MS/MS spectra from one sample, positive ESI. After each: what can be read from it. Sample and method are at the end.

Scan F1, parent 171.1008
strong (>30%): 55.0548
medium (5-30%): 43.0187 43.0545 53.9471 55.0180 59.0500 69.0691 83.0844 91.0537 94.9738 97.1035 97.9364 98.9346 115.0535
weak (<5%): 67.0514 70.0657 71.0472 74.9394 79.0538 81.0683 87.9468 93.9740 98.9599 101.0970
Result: By mass alone: 69.0691 C5H9+, 55.0180 C3H3O+, 43.0545 C3H7+.

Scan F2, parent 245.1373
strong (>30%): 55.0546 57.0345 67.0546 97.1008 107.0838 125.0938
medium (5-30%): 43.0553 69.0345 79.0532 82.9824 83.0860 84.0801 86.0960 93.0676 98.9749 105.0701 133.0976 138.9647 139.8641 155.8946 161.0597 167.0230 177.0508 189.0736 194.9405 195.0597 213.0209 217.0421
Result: Neutral losses: C4H8 to 189.0736. By mass alone: 105.0701 C8H9+, 97.1008 C7H13+, 86.0960 C5H12N+, 84.0801 C5H10N+, 83.0860 C6H11+, 67.0546 C5H7+, 55.0546 C4H7+. Possible markers: 86.0960 (leucine or isoleucine immonium).

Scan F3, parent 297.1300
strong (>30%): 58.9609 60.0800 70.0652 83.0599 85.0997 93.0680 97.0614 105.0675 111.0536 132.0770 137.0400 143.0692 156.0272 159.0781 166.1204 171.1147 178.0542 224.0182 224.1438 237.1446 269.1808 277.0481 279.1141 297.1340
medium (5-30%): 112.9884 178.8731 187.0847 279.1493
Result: By mass alone: 83.0599 C4H7N2+, 70.0652 C4H8N+, 60.0800 C3H10N+. Possible markers: 70.0652 (proline immonium).

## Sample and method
Species: Homo sapiens
Acquired on: 6545 Q-TOF LC/MS
Study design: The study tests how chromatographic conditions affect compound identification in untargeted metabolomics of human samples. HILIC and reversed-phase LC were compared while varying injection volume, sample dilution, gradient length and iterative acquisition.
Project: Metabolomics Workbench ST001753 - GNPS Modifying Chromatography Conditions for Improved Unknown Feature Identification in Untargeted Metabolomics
